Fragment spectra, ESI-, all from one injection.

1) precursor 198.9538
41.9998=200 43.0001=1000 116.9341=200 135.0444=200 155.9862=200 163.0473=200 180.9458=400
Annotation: Reads as inorganic or metal-containing ion. This scan alone may not settle the call. RT = 2.9 min

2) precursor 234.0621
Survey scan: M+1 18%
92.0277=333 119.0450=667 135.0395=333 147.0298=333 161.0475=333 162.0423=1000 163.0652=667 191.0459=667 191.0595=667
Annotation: Composition C9H8N5O3-; not identified further. This scan alone may not settle the call. RT = 2.9 min

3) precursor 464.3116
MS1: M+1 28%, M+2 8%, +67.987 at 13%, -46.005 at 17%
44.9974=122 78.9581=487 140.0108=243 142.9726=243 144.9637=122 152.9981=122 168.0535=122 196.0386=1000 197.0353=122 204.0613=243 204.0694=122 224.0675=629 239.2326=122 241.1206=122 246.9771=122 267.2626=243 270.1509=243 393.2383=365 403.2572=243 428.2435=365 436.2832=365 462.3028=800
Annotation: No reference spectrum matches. Candidate ion formulas, none certain: C23H47NO6P- 0.40. Mass differences fit C2H4 to 436.2832. RT = 2.9 min

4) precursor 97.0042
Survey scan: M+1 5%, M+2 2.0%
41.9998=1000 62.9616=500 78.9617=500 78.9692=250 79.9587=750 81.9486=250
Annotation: Reads as inorganic or metal-containing ion. RT = 3.0 min

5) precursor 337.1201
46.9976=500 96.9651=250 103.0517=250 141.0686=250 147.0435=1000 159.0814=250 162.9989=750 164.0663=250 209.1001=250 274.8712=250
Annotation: Tentative composition C16H21N2O4S-. This scan alone may not settle the call. The spectrum may be mixed. RT = 2.9 min

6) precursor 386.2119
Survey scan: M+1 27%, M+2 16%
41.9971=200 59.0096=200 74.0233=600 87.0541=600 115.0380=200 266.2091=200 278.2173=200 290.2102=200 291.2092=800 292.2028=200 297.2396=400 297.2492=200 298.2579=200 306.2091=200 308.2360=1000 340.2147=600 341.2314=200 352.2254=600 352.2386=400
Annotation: Tentative composition C18H32N3O4S-. This scan alone may not settle the call. RT = 2.9 min

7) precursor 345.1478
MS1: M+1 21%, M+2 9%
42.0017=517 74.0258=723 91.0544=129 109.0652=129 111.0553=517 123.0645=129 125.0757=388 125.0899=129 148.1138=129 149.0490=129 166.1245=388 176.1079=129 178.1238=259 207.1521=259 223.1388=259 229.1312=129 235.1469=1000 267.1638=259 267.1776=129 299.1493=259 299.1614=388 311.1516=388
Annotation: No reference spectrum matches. No formula scored well. Low-mass fragments fit 148.1138 C10H14N-, 74.0258 C2H4NO2-. RT = 2.9 min

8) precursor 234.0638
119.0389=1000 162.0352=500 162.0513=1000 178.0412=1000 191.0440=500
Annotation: Tentative composition C9H8N5O3-. This scan alone may not settle the call. RT = 2.9 min

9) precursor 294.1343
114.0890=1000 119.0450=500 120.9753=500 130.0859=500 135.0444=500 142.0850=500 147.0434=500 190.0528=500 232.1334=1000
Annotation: Tentative composition C15H20NO5-. RT = 2.9 min

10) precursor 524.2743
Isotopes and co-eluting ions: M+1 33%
78.9555=57 107.0843=57 121.1005=57 140.0141=57 152.9962=57(C3H6O5P-) 196.0364=171(C5H11NO5P-) 214.0480=227(C5H13NO6P-) 229.2012=114 249.1834=57 255.2059=57 281.2441=57 283.2365=284 284.2353=57 295.2997=57(C20H39O-) 327.2266=1000 419.1038=57 464.3046=57 480.3055=57 492.3407=310 524.2795=227(C27H43NO7P- (precursor))
Annotation: A weak lead: LPE 22:6, C27H44NO7P, [M-H]-. This scan alone may not settle the call. RT = 2.9 min

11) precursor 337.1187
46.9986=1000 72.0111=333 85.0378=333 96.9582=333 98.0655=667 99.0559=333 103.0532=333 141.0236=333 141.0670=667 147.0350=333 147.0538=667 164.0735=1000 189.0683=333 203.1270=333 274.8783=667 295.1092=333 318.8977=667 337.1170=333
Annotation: Tentative composition C19H17N2O4-. This scan alone may not settle the call. Much of the strong signal is not assigned to this ion. RT = 2.9 min

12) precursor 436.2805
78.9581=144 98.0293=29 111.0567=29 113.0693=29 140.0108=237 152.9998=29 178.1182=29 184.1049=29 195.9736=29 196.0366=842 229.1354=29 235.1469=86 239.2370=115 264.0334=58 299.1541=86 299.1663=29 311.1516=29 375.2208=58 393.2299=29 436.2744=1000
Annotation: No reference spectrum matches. Candidate ion formulas, none certain: C21H43NO6P- 0.25. RT = 2.9 min

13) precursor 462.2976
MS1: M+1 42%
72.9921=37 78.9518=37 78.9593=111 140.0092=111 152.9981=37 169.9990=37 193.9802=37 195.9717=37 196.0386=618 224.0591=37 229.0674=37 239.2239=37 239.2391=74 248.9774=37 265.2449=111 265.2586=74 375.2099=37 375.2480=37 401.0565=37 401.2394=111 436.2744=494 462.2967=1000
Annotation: Composition C23H45NO6P-; not identified further. This scan alone may not settle the call. RT = 2.9 min

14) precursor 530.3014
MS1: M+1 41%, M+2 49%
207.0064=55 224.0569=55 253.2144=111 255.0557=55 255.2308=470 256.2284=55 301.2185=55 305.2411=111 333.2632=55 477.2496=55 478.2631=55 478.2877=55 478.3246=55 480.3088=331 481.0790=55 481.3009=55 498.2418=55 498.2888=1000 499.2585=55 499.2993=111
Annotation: Composition C24H50ClNO7P-; not identified further. This scan alone may not settle the call. RT = 2.9 min

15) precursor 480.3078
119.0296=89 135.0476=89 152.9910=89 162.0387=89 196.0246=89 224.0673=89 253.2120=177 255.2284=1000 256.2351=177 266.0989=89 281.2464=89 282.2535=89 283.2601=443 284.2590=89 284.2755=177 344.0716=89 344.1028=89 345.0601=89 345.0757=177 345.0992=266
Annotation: C23H47NO7P-; most likely C23H48NO7P as [M-H]-. No structure assigned. Much of the strong signal is not assigned to this ion. RT = 2.9 min

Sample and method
Sample origin: Homo sapiens
Mass spectrometer: ABI Sciex 6600 TripleTOF
Preparation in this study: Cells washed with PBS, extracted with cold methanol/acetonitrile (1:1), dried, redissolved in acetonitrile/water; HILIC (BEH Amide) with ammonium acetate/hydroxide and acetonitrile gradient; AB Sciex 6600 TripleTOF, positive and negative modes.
Run details: material: Cultured cells; genotype: wild type; strain: PLC/PRF/5 (PLC) hepatocellular carcinoma cell line; chromatography: HILIC; ACQUITY UPLC BEH Amide (100 x 2.1mm,1.7um)
Title: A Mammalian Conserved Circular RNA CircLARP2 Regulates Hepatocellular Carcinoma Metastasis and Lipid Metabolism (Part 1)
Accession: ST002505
